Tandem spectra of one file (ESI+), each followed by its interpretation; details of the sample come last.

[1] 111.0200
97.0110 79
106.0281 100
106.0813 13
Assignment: Tentative composition C2H8O3P+. This scan alone may not settle the call. Eluted at 8.1 min.

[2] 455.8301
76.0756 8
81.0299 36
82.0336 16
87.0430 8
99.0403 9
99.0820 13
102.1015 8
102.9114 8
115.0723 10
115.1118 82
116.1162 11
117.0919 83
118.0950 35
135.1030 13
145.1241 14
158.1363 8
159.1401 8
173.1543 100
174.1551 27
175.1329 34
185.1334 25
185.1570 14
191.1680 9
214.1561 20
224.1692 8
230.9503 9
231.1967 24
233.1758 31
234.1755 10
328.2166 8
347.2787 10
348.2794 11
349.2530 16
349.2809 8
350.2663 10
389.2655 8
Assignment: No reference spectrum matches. No confident formula. Small ions: 117.0919 C6H13O2+, 102.1015 C4H12N3+, 87.0430 C4H7O2+, 76.0756 C3H10NO+. Eluted at 8.1 min.

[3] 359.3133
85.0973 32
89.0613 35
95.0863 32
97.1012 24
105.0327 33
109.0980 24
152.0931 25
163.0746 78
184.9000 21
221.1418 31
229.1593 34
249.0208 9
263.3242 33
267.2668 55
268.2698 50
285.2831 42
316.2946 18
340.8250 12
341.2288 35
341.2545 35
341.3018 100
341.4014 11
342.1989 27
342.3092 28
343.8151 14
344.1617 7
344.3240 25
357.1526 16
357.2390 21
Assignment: Tentative composition C21H43O4+. Some main peaks are unassigned, so the spectrum may be mixed. Eluted at 8.1 min.

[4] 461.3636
76.0766 7
77.0800 7
81.0302 17
99.0811 9 C6H11O+
101.0963 12 C6H13O+
115.0748 7 C6H11O2+
115.1112 64 C7H15O+
116.1153 11
117.0903 32 C6H13O2+
135.1096 7
173.1541 100 C10H21O2+
175.1310 8
185.1355 20
214.1552 30
231.1959 27 C13H27O3+
233.1739 13 C12H25O4+
235.1837 7
239.1389 7
243.1749 36 C17H23O+
251.1829 7
261.2070 10 C14H29O4+
269.7155 11
272.2007 17
289.2372 12 C16H33O4+
290.2346 9
298.7332 8
309.2331 9
332.2297 7
347.2814 7
365.2871 12
367.2747 8
371.2390 12
405.3136 10
424.3394 11
429.2784 14
455.3196 12
Assignment: Tentative composition C29H49O4+. This scan alone may not settle the call. Confidence 0.69. Eluted at 8.1 min.
Ranked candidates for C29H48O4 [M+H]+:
- Lexacalcitol, C=C1C(=CC=C2CCCC3(C)C2CCC3C(C)OCCCC(O)(CC)CC)CC(O)CC1O 10%
- not listed 90%

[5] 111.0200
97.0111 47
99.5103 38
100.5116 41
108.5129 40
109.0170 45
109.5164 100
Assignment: Tentative composition C2H8O3P+. This scan alone may not settle the call. Some main peaks are unassigned, so the spectrum may be mixed. Eluted at 8.2 min.

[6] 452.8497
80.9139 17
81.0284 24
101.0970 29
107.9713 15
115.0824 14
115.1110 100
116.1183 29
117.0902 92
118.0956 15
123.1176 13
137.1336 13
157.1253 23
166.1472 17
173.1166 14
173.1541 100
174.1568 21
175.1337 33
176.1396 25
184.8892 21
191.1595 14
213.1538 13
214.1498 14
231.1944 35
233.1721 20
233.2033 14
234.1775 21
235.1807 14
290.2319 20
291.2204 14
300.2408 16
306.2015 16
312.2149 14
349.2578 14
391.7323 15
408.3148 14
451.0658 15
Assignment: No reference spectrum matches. No confident formula. Small ions: 137.1336 C10H17+, 123.1176 C9H15+, 116.1183 C5H14N3+, 101.0970 C6H13O+. Eluted at 8.2 min.

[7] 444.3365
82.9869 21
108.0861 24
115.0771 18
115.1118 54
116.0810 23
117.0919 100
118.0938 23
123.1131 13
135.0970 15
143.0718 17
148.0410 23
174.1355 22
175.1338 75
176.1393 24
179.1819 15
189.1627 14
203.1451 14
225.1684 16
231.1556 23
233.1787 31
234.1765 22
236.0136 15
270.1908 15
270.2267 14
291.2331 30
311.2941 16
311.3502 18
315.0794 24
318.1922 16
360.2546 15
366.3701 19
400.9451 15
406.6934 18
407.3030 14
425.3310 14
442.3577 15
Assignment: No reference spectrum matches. No confident formula. Small ions: 117.0919 C6H13O2+. Eluted at 8.1 min.

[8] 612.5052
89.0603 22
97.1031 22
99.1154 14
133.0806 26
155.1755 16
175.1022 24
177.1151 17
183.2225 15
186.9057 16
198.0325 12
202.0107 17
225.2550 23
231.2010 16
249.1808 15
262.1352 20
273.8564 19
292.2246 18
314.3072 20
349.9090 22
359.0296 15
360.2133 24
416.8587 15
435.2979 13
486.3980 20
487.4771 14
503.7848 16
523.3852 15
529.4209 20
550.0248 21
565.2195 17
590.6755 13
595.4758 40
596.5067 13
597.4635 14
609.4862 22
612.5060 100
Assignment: Tentative composition C32H70NO9+. This scan alone may not settle the call. Eluted at 8.2 min.

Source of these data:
Source: Homo sapiens
Acquired on: maXis
Material: skin swab, Armpit
Treatment: personal products resumed
Method: C18 positive ESI, maXis Q-TOF
Time: week 8
Clinical group: healthy
Study: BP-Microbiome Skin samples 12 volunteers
